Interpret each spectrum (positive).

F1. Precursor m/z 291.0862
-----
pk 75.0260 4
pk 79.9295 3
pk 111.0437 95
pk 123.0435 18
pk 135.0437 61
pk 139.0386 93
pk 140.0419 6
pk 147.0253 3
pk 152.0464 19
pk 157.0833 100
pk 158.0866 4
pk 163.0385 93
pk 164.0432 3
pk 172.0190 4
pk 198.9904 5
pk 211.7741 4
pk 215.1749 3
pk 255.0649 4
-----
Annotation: Ion C15H15O6+, likely [M+H]+ of C15H14O6; structure open. RT = 258 s.
Fragment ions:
  m/z 111.0437 C6H7O2+
  m/z 123.0435 C7H7O2+
  m/z 135.0437 C8H7O2+
  m/z 139.0386 C7H7O3+
  m/z 152.0464 C8H8O3+•
  m/z 163.0385 C9H7O3+
  m/z 255.0649 C15H11O4+ (2 H2O lost)

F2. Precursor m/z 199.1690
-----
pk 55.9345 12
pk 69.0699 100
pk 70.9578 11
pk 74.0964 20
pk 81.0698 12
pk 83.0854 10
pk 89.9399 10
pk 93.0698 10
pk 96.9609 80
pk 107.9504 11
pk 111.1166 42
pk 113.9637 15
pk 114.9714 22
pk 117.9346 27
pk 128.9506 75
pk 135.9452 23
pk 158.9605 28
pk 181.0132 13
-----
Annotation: Ion C12H23O2+, likely [M+H]+ of C12H22O2; structure open. Much of the strong signal is not assigned to this ion. RT = 258 s

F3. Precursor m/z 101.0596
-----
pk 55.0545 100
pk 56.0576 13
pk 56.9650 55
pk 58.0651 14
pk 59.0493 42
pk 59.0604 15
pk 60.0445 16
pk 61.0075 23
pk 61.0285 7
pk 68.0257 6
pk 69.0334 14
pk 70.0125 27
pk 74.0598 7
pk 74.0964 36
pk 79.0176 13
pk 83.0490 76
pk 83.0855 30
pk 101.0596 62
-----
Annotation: Ion C5H9O2+, likely [M+H]+ of C5H8O2; structure open. RT = 259 s

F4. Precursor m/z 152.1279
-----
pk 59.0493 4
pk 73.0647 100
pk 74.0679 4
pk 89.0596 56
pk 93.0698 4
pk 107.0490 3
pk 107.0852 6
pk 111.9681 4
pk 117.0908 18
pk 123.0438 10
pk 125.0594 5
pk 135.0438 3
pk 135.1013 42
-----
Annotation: [M+NH4]+ of C6H14O3; best candidate, uncertain: 2-(2-Ethoxyethoxy)ethanol, CCOCCOCCO. RT = 260 s.
Fragment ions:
  m/z 73.0647 C4H9O+ (C2H9NO2 lost)
  m/z 89.0596 C4H9O2+ (C2H9NO lost)
  m/z 117.0908 C6H13O2+ (H2O + NH3 lost)
  m/z 135.1013 C6H15O3+ (NH3 lost)
Possible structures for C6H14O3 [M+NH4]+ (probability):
  2-(2-Ethoxyethoxy)ethanol, CCOCCOCCO 54%
  none of these 46%

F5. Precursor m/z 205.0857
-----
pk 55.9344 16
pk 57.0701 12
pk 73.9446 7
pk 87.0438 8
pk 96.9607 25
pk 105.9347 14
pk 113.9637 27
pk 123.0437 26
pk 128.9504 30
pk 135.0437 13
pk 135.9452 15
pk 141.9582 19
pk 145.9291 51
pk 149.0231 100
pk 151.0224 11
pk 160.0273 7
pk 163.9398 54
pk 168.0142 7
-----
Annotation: Ion formula C12H13O3+; adduct and structure open. A better scan would help confirm this. Much of the strong signal is not assigned to this ion. RT = 260 s

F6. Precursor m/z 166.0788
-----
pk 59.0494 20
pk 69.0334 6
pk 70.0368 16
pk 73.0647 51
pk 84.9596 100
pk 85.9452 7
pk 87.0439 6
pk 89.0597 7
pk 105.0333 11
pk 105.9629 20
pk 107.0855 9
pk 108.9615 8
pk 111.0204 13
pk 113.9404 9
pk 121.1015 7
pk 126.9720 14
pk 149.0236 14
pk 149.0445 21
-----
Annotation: Ion formula C6H13O5+; adduct and structure open. What was isolated is the M+1 isotope of that ion. RT = 261 s

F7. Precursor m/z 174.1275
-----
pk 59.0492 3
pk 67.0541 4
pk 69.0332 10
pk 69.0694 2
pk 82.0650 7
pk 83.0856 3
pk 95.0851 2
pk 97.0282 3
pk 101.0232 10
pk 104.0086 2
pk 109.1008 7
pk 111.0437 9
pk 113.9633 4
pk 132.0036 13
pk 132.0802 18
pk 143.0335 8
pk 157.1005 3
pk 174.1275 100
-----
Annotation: Ion C12H16N+, likely [M+H]+ of C12H15N; structure open. RT = 261 s

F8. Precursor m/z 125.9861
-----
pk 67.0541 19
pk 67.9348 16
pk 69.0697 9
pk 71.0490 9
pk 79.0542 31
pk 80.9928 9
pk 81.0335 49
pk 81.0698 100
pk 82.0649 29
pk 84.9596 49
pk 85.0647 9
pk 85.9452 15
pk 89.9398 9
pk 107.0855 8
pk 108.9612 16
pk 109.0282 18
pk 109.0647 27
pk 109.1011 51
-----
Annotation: No confident formula. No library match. RT = 261 s

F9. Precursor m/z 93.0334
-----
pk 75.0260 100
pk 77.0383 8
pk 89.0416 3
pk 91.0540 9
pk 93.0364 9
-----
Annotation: Ion formula C6H5O+; adduct and structure open. Another ion of the same compound would help confirm this. RT = 262 s

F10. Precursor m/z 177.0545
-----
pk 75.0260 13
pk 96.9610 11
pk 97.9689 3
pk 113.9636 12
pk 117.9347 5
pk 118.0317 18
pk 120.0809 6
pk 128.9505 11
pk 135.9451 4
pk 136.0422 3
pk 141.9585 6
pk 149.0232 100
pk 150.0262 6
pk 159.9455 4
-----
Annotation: [M+H-H2O]+ of C10H10O4; probably Monoethyl phthalate, CCOC(=O)c1ccccc1C(=O)O or a near isomer. RT = 262 s.
Fragment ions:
  m/z 149.0232 C8H5O3+ (C2H4 lost)
Possible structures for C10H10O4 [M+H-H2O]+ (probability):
  Monoethyl phthalate, CCOC(=O)c1ccccc1C(=O)O 25%
  none of these 75%

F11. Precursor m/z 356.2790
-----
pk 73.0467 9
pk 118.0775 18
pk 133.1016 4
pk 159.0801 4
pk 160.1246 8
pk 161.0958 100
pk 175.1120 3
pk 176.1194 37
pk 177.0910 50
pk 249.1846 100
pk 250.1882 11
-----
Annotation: [M+NH4]+ of C20H34O4; best candidate, uncertain: 1,4-bis(2-tert-butylperoxypropan-2-yl)benzene, CC(C)(C)OOC(C)(C)c1ccc(C(C)(C)OOC(C)(C)C)cc1. RT = 264 s.
Fragment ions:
  m/z 118.0775 C9H10+•
  m/z 133.1016 C10H13+
  m/z 161.0958 C11H13O+
  m/z 176.1194 C12H16O+•
  m/z 177.0910 C11H13O2+
Possible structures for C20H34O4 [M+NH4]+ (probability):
  1,4-bis(2-tert-butylperoxypropan-2-yl)benzene, CC(C)(C)OOC(C)(C)c1ccc(C(C)(C)OOC(C)(C)C)cc1 57%
  none of these 43%

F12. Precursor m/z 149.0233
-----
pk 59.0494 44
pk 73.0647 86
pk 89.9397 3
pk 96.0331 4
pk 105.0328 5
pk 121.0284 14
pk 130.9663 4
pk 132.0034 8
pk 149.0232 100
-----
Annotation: Tentative composition C8H5O3+. May be an in-source fragment. RT = 264 s

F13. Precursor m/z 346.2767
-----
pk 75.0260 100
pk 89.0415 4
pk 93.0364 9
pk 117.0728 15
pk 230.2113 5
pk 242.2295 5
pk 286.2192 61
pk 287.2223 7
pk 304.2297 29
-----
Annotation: Losses from the precursor: C3H6 to 304.2297. Candidate ion formulas, none certain: C19H40NO2S+ (78% of fragment height). Top candidate: [M+H]+ of C19H39NO2S. Under C19H40NO2S+: peaks explained: 304.2297 C16H34NO2S+, 286.2192 C16H32NOS+, 230.2113 C13H28NO2+, 117.0728 C6H13S+, 93.0364 C3H9OS+, 75.0260 C3H7S+. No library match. RT = 264 s

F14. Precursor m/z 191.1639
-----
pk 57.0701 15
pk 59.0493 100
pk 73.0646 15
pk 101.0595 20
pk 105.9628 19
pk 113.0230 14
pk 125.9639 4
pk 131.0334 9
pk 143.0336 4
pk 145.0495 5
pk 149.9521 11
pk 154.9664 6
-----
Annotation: Ion C10H23O3+, likely [M+H]+ of C10H22O3; structure open. RT = 265 s.
Fragment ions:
  m/z 57.0701 C4H9+
  m/z 59.0493 C3H7O+
  m/z 73.0646 C4H9O+
  m/z 101.0595 C5H9O2+ (C5H14O lost)

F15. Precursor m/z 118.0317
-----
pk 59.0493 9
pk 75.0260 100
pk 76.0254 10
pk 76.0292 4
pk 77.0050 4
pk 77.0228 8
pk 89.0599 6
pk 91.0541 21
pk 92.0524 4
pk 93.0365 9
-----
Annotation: Likely aluminium adduct ion: AlC2H7N2O2+. RT = 266 s

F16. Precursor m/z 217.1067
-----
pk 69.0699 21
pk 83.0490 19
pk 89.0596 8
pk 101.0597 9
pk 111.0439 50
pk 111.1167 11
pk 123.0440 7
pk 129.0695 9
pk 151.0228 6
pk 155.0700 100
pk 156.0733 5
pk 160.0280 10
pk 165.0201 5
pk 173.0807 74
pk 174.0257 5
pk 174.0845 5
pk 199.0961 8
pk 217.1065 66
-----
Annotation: [M+H]+ of C10H16O5; best candidate, uncertain: Lactone G (AA-DEG), O=C1CCCCC(=O)OCCOCCO1. RT = 267 s.
Fragment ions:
  m/z 69.0699 C5H9+
  m/z 83.0490 C5H7O+
  m/z 89.0596 C4H9O2+
  m/z 101.0597 C5H9O2+
  m/z 111.0439 C6H7O2+
  m/z 111.1167 C8H15+
  m/z 123.0440 C7H7O2+ (C3H10O3 lost)
  m/z 155.0700 C8H11O3+ (C2H6O2 lost)
  m/z 173.0807 C8H13O4+ (C2H4O lost)
  m/z 199.0961 C10H15O4+ (H2O lost)
  m/z 217.1065 C10H17O5+ (precursor)
Possible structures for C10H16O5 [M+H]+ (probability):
  Lactone G (AA-DEG), O=C1CCCCC(=O)OCCOCCO1 60%
  none of these 40%

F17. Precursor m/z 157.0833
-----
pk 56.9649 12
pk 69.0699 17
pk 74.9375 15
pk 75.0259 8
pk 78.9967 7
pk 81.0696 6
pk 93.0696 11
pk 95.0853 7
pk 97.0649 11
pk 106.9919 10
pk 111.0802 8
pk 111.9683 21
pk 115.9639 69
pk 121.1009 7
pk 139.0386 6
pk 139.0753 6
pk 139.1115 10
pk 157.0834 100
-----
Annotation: Ion formula C6H14NaO3+; adduct and structure open. Another ion of the same compound would help confirm this. RT = 269 s

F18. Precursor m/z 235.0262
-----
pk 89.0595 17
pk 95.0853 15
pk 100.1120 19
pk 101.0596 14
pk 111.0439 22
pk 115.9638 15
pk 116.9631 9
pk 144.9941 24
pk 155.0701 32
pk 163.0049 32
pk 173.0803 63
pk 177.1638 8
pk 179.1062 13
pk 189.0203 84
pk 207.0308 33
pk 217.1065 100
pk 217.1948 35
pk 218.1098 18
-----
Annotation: Losses from the precursor: CO to 207.0308, CH2O2 to 189.0203, SO3 to 155.0701. By mass alone: 95.0853 C7H11+, 89.0595 C4H9O2+. No confident formula. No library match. RT = 270 s

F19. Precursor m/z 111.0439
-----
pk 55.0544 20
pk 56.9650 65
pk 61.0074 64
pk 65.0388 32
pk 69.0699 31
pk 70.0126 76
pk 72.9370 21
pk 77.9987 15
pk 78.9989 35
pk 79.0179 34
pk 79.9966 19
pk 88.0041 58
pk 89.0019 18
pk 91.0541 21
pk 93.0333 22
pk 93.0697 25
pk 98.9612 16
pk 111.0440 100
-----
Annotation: Ion formula C6H7O2+; adduct and structure open. May be an in-source fragment. Much of the strong signal is not assigned to this ion. RT = 270 s

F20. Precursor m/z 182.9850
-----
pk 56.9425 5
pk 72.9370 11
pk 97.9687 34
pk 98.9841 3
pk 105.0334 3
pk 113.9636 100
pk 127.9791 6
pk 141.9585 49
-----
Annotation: Likely inorganic or metal-containing ion. RT = 270 s

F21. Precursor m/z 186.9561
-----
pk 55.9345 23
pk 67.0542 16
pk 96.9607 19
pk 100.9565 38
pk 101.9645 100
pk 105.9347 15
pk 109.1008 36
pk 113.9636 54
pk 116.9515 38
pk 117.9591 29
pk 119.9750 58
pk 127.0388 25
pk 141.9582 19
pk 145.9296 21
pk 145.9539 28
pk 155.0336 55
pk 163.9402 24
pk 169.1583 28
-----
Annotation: Likely inorganic or metal-containing ion. RT = 271 s

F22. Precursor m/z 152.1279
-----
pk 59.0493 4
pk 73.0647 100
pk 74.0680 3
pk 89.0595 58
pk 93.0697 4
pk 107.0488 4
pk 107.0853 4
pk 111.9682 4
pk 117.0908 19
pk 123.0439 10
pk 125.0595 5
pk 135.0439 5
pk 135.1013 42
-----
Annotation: [M+NH4]+ of C6H14O3; best candidate, uncertain: 2-(2-Ethoxyethoxy)ethanol, CCOCCOCCO. RT = 271 s.
Fragment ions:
  m/z 73.0647 C4H9O+ (C2H9NO2 lost)
  m/z 89.0595 C4H9O2+ (C2H9NO lost)
  m/z 117.0908 C6H13O2+ (H2O + NH3 lost)
  m/z 135.1013 C6H15O3+ (NH3 lost)
Possible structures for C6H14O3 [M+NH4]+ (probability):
  2-(2-Ethoxyethoxy)ethanol, CCOCCOCCO 54%
  none of these 46%

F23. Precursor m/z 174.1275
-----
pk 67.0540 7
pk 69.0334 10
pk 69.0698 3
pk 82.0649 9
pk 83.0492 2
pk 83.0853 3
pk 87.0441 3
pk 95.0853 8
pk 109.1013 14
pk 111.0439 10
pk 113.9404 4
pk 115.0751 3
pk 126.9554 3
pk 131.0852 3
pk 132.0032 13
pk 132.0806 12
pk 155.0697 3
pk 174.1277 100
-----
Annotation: Tentative composition C12H16N+. RT = 271 s

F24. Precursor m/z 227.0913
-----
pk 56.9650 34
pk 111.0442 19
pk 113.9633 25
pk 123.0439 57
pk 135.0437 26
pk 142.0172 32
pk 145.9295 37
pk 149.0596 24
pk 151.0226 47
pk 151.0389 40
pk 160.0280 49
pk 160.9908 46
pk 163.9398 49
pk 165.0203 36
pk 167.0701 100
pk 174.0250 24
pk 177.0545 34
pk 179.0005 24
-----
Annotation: Ion formula C11H15O5+; adduct and structure open. Much of the strong signal is not assigned to this ion. RT = 273 s

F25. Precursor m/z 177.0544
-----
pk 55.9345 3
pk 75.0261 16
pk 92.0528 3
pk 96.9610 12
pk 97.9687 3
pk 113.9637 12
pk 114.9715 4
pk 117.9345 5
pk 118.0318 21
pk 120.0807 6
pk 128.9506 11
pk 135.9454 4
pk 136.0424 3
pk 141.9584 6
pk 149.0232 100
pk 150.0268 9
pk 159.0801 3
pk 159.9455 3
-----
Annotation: [M+H-H2O]+ of C10H10O4; probably Monoethyl phthalate, CCOC(=O)c1ccccc1C(=O)O or a near isomer. RT = 273 s.
Fragment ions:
  m/z 149.0232 C8H5O3+ (C2H4 lost)
Possible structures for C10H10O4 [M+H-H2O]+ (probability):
  Monoethyl phthalate, CCOC(=O)c1ccccc1C(=O)O 26%
  none of these 74%

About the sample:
The study covers: Aspergillaceae sp., Meruliaceae sp.
Mass spectrometer: Q Exactive Plus
Material: unwetted wood shavings
Extract: 50/50 methanol/water
Data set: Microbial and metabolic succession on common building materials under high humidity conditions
